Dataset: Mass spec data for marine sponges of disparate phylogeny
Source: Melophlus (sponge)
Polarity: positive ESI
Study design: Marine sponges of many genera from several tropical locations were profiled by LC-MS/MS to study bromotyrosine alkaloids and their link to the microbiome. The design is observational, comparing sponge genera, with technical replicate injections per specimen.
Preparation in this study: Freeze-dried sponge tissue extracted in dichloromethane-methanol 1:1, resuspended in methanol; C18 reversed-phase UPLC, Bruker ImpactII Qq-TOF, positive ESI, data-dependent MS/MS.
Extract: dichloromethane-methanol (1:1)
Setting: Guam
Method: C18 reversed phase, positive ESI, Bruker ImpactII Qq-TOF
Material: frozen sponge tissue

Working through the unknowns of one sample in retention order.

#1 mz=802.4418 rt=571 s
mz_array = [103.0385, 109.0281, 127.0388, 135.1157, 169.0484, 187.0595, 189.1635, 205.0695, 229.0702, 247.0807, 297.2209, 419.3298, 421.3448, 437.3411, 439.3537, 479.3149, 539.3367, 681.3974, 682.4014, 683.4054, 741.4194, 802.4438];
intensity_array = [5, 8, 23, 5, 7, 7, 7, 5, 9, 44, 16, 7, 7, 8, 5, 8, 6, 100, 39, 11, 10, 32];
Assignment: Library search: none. No confident formula. Small ions: 127.0388 C6H7O3+, 109.0281 C6H5O2+, 103.0385 C4H7O3+.

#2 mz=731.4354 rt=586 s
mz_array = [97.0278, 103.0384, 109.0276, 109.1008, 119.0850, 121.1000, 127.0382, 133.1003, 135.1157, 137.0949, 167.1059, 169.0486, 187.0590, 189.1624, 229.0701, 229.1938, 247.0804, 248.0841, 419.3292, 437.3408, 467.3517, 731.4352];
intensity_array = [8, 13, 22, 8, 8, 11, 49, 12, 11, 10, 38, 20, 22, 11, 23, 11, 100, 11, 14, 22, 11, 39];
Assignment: Tentative composition C41H63O11+. Confidence 0.71.
Annotated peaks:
  97.0278 C5H5O2+
  103.0384 C4H7O3+
  109.0276 C6H5O2+
  109.1008 C8H13+
  119.0850 C9H11+
  121.1000 C9H13+
  127.0382 C6H7O3+
  133.1003 C10H13+
  135.1157 C10H15+
  137.0949 C9H13O+
  167.1059 C10H15O2+
  169.0486 C8H9O4+
  187.0590 C8H11O5+
  189.1624 C14H21+
  229.0701 C10H13O6+
  229.1938 C17H25+
  247.0804 C10H15O7+
  419.3292 C30H43O+
  437.3408 C30H45O2+
  467.3517 C31H47O3+
  731.4352 precursor

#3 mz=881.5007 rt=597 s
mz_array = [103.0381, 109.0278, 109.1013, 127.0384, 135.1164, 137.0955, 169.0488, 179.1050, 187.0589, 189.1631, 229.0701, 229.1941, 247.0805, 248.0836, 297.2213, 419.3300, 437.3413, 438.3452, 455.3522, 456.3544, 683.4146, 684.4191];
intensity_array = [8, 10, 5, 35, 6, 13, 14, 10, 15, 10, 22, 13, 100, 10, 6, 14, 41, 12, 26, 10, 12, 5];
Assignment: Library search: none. No confident formula. Small ions: 135.1164 C10H15+, 109.1013 C8H13+, 103.0381 C4H7O3+.

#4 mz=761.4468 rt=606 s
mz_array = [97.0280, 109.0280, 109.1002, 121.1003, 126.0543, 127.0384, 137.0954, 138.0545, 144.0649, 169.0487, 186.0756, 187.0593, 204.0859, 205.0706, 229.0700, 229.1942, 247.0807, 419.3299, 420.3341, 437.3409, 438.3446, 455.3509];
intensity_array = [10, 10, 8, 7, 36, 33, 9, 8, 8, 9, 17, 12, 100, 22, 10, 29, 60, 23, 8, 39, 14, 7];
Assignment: Likely formula C42H64O12 ([M+H]+, ion C42H65O12+). Confidence 0.91.
Annotated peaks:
  97.0280 C5H5O2+
  109.0280 C6H5O2+
  109.1002 C8H13+
  121.1003 C9H13+
  127.0384 C6H7O3+
  137.0954 C9H13O+
  169.0487 C8H9O4+
  187.0593 C8H11O5+
  205.0706 C8H13O6+
  229.0700 C10H13O6+
  229.1942 C17H25+
  247.0807 C10H15O7+
  419.3299 C30H43O+
  437.3409 C30H45O2+
  455.3509 C30H47O3+

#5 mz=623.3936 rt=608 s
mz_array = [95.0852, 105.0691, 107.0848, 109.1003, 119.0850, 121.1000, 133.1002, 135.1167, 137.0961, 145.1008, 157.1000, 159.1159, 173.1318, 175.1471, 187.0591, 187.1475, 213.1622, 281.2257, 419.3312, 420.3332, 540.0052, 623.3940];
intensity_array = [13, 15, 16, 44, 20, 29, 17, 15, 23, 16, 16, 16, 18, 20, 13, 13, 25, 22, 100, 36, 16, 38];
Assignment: Tentative composition C38H55O7+. Another ion of the same compound would help confirm this. Confidence 0.74.
Annotated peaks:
  95.0852 C7H11+
  105.0691 C8H9+
  107.0848 C8H11+
  109.1003 C8H13+
  119.0850 C9H11+
  121.1000 C9H13+
  133.1002 C10H13+
  135.1167 C10H15+
  137.0961 C9H13O+
  145.1008 C11H13+
  157.1000 C12H13+
  159.1159 C12H15+
  173.1318 C13H17+
  175.1471 C13H19+
  187.0591 C8H11O5+
  187.1475 C14H19+
  213.1622 C16H21+
  281.2257 C21H29+
  419.3312 C30H43O+
  623.3940 precursor

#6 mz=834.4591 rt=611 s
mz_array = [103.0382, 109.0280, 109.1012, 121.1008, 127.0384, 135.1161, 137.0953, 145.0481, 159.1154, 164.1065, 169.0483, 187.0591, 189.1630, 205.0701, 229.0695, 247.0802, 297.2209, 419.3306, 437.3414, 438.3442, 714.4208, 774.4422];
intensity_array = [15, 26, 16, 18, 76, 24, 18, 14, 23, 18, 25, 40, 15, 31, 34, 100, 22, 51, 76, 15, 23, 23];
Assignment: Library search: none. No confident formula. Small ions: 135.1161 C10H15+, 121.1008 C9H13+, 109.1012 C8H13+, 103.0382 C4H7O3+.

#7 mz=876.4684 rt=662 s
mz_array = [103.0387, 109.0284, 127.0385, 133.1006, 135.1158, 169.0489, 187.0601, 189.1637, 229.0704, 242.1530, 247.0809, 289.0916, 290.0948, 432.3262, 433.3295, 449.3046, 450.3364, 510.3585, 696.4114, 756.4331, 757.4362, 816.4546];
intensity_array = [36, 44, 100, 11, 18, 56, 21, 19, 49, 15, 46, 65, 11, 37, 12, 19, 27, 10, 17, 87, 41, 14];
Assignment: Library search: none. No confident formula. Small ions: 135.1158 C10H15+, 133.1006 C10H13+, 109.0284 C6H5O2+, 103.0387 C4H7O3+.

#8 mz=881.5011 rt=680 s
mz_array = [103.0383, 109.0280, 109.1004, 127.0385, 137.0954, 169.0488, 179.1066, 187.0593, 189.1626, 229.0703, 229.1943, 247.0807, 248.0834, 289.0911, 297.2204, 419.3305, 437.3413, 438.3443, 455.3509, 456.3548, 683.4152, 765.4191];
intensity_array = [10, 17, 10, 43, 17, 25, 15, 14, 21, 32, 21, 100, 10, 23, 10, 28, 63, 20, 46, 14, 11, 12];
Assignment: Tentative composition C46H74NO15+. The selected precursor is its M+1 isotope peak. Confidence 0.52.

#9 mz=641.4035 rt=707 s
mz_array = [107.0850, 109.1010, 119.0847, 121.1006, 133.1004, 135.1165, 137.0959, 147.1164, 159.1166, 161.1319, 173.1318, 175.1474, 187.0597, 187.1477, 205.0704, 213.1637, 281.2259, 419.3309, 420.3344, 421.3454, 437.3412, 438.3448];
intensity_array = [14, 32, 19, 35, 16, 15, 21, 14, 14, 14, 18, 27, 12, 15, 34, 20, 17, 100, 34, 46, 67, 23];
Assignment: Tentative composition C38H57O8+. Confidence 0.81.
Annotated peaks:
  107.0850 C8H11+
  109.1010 C8H13+
  119.0847 C9H11+
  121.1006 C9H13+
  133.1004 C10H13+
  135.1165 C10H15+
  137.0959 C9H13O+
  147.1164 C11H15+
  159.1166 C12H15+
  161.1319 C12H17+
  173.1318 C13H17+
  175.1474 C13H19+
  187.0597 C8H11O5+
  187.1477 C14H19+
  205.0704 C8H13O6+
  213.1637 C16H21+
  281.2259 C21H29+
  419.3309 C30H43O+
  421.3454 C30H45O+
  437.3412 C30H45O2+

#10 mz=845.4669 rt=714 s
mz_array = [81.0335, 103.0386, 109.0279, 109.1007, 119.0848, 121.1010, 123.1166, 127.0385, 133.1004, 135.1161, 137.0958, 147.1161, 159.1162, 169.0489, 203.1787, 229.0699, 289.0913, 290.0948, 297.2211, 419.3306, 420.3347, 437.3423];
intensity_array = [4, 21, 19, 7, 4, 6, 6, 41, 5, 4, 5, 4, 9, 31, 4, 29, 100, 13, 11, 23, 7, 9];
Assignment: Tentative composition C46H69O14+. Confidence 0.78.
Annotated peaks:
  103.0386 C4H7O3+
  109.0279 C6H5O2+
  109.1007 C8H13+
  119.0848 C9H11+
  121.1010 C9H13+
  123.1166 C9H15+
  127.0385 C6H7O3+
  133.1004 C10H13+
  137.0958 C9H13O+
  147.1161 C11H15+
  159.1162 C12H15+
  169.0489 C8H9O4+
  203.1787 C15H23+
  229.0699 C10H13O6+
  289.0913 C12H17O8+
  297.2211 C21H29O+
  419.3306 C30H43O+
  437.3423 C30H45O2+

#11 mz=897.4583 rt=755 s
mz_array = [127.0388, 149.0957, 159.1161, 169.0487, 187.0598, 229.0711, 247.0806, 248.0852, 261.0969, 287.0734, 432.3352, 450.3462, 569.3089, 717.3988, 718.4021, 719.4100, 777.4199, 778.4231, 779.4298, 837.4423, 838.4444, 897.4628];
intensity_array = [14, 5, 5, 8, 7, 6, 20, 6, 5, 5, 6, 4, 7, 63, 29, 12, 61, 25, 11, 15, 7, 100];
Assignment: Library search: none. No confident formula. Small ions: 159.1161 C12H15+, 149.0957 C10H13O+, 127.0388 C6H7O3+.

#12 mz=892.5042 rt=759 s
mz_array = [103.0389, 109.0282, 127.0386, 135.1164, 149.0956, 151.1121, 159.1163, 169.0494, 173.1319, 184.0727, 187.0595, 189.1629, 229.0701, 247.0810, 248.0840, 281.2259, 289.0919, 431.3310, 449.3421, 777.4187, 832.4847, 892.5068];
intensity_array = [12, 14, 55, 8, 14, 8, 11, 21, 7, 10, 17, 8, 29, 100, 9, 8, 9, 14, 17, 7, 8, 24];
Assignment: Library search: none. No confident formula. Small ions: 173.1319 C13H17+, 159.1163 C12H15+, 151.1121 C10H15O+, 135.1164 C10H15+, 127.0386 C6H7O3+, 109.0282 C6H5O2+, 103.0389 C4H7O3+.

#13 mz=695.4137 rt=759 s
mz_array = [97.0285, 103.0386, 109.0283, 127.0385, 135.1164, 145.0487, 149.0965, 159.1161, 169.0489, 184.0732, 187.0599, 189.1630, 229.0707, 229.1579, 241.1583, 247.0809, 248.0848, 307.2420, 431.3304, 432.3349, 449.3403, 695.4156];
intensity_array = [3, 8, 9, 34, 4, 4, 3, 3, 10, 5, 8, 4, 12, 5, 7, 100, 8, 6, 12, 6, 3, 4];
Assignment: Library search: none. Candidate ion formulas, none certain: C41H59O9+ (score 0.63, explains 91%). The first would be C41H58O9 as [M+H]+. Assuming C41H59O9+: peaks explained: 431.3304 C31H43O+, 307.2420 C23H31+, 247.0809 C10H15O7+, 241.1583 C17H21O+, 229.1579 C16H21O+, 229.0707 C10H13O6+, 189.1630 C14H21+, 187.0599 C8H11O5+, 169.0489 C8H9O4+, 127.0385 C6H7O3+, 109.0283 C6H5O2+, 103.0386 C4H7O3+.

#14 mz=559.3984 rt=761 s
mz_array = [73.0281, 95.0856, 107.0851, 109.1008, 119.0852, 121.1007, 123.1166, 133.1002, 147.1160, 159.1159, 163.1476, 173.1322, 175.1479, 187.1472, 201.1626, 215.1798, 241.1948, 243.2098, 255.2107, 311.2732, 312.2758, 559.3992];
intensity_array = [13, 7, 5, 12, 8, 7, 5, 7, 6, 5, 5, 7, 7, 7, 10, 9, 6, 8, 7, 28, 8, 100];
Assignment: Tentative composition C34H55O6+. Confidence 0.81.
Annotated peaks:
  73.0281 C3H5O2+
  95.0856 C7H11+
  107.0851 C8H11+
  109.1008 C8H13+
  119.0852 C9H11+
  121.1007 C9H13+
  123.1166 C9H15+
  133.1002 C10H13+
  147.1160 C11H15+
  159.1159 C12H15+
  163.1476 C12H19+
  173.1322 C13H17+
  175.1479 C13H19+
  187.1472 C14H19+
  201.1626 C15H21+
  215.1798 C16H23+
  241.1948 C18H25+
  243.2098 C18H27+
  255.2107 C19H27+
  311.2732 C23H35+
  559.3992 precursor

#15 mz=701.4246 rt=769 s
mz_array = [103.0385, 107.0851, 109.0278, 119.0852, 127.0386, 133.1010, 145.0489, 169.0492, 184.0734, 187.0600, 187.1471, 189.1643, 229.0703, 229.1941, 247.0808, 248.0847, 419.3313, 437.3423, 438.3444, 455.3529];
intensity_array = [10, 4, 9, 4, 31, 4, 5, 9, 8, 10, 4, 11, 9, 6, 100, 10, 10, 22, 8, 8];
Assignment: Likely formula C40H60O10 ([M+H]+, ion C40H61O10+). Confidence 0.84.
Annotated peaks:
  103.0385 C4H7O3+
  109.0278 C6H5O2+
  127.0386 C6H7O3+
  133.1010 C10H13+
  145.0489 C6H9O4+
  169.0492 C8H9O4+
  187.0600 C8H11O5+
  229.0703 C10H13O6+
  229.1941 C17H25+
  247.0808 C10H15O7+
  419.3313 C30H43O+
  437.3423 C30H45O2+
  455.3529 C30H47O3+

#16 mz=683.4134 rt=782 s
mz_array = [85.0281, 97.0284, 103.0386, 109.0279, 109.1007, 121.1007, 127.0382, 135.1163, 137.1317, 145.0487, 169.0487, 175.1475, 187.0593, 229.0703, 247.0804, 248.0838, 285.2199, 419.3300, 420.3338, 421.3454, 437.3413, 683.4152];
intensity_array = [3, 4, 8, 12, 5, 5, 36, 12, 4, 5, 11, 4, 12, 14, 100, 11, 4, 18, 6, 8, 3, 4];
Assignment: Tentative composition C40H59O9+. Confidence 0.87.
Annotated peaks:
  103.0386 C4H7O3+
  109.0279 C6H5O2+
  109.1007 C8H13+
  121.1007 C9H13+
  127.0382 C6H7O3+
  135.1163 C10H15+
  137.1317 C10H17+
  145.0487 C6H9O4+
  169.0487 C8H9O4+
  187.0593 C8H11O5+
  229.0703 C10H13O6+
  247.0804 C10H15O7+
  285.2199 C20H29O+
  419.3300 C30H43O+
  421.3454 C30H45O+
  683.4152 precursor

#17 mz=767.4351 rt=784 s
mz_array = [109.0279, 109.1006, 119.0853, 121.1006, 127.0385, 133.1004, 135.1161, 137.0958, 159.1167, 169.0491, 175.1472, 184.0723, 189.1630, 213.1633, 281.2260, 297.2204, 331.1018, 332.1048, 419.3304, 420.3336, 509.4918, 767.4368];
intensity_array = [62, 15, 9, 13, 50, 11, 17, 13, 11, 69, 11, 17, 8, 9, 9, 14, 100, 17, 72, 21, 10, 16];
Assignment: Tentative composition C44H63O11+. Another ion of the same compound would help confirm this. Confidence 0.84.
Annotated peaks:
  109.0279 C6H5O2+
  109.1006 C8H13+
  119.0853 C9H11+
  121.1006 C9H13+
  127.0385 C6H7O3+
  133.1004 C10H13+
  135.1161 C10H15+
  137.0958 C9H13O+
  159.1167 C12H15+
  169.0491 C8H9O4+
  175.1472 C13H19+
  184.0723 C9H12O4+•
  189.1630 C14H21+
  213.1633 C16H21+
  281.2260 C21H29+
  297.2204 C21H29O+
  331.1018 C14H19O9+
  419.3304 C30H43O+
  767.4368 precursor

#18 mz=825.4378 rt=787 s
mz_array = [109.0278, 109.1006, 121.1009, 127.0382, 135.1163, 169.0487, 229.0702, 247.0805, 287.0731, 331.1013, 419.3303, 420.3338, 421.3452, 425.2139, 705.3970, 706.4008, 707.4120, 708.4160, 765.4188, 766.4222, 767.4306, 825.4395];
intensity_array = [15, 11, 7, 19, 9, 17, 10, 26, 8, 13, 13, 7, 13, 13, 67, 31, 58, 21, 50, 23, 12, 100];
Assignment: Likely formula C44H66O13 ([M+Na]+, ion C44H66NaO13+). Confidence 0.81.
Annotated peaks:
  109.0278 C6H5O2+
  109.1006 C8H13+
  121.1009 C9H13+
  127.0382 C6H7O3+
  135.1163 C10H15+
  169.0487 C8H9O4+
  229.0702 C10H13O6+
  247.0805 C10H15O7+
  287.0731 C10H16NaO8+
  331.1013 C14H19O9+
  419.3303 C30H43O+
  420.3338 C28H45NaO+•
  421.3452 C30H45O+
  825.4395 precursor

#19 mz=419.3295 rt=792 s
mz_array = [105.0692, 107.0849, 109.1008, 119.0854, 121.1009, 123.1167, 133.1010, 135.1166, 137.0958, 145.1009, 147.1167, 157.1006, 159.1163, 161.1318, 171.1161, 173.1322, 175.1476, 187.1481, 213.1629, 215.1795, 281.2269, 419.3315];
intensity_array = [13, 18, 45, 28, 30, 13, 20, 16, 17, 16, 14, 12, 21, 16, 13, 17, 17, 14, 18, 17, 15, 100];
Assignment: Tentative composition C30H43O+. Confidence 0.76.
Annotated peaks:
  105.0692 C8H9+
  107.0849 C8H11+
  109.1008 C8H13+
  119.0854 C9H11+
  121.1009 C9H13+
  123.1167 C9H15+
  133.1010 C10H13+
  135.1166 C10H15+
  137.0958 C9H13O+
  145.1009 C11H13+
  147.1167 C11H15+
  157.1006 C12H13+
  159.1163 C12H15+
  161.1318 C12H17+
  171.1161 C13H15+
  173.1322 C13H17+
  175.1476 C13H19+
  187.1481 C14H19+
  213.1629 C16H21+
  215.1795 C16H23+
  281.2269 C21H29+
  419.3315 precursor

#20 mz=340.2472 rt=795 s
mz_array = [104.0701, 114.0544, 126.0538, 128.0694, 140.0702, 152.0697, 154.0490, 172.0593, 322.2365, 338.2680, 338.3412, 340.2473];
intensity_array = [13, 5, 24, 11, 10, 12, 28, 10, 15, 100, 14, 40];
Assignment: Likely formula C19H33NO4 ([M+H]+, ion C19H34NO4+).

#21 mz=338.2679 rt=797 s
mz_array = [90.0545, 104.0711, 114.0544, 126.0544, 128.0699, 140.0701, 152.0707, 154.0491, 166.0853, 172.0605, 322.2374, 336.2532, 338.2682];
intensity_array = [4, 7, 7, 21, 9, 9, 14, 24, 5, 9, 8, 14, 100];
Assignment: [M+H]+ of C20H35NO3; probably CCCCCCCCCCCCCC(=O)c1c(O)c(C)n(C)c1O or a near isomer. Confidence 0.74.
Ranked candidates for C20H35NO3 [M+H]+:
  CCCCCCCCCCCCCC(=O)c1c(O)c(C)n(C)c1O: 18%
  CC(C)CCCCCCCCCCC(O)=C1C(=O)C(C)N(C)C1=O (in silico): 7%
  3-(1-hydroxypentadecylidene)-1-methylpyrrolidine-2,4-dione, CCCCCCCCCCCCCCC(O)=C1C(=O)CN(C)C1=O: 5%
  CCC(C)CCCCCCCCCCC(O)=C1C(=O)CN(C)C1=O: 4%
  something else: 66%
Annotated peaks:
  90.0545 C3H8NO2+
  104.0711 C4H10NO2+
  114.0544 C5H8NO2+
  126.0544 C6H8NO2+
  128.0699 C6H10NO2+
  140.0701 C7H10NO2+
  152.0707 C8H10NO2+
  154.0491 C7H8NO3+
  166.0853 C9H12NO2+
  322.2374 C19H32NO3+ (CH4 lost)
  338.2682 precursor

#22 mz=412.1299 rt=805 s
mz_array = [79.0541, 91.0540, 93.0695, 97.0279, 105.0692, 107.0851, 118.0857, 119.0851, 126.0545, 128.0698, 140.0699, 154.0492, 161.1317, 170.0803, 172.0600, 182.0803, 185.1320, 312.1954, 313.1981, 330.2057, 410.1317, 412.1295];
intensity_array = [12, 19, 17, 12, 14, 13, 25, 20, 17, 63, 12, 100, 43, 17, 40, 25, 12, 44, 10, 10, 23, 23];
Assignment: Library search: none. No confident formula. Small ions: 161.1317 C12H17+, 119.0851 C9H11+, 118.0857 C5H12NO2+, 107.0851 C8H11+, 105.0692 C8H9+, 93.0695 C7H9+, 91.0540 C7H7+, 79.0541 C6H7+. Often a marker: 91.0540 (benzyl or tropylium); isomers are possible.
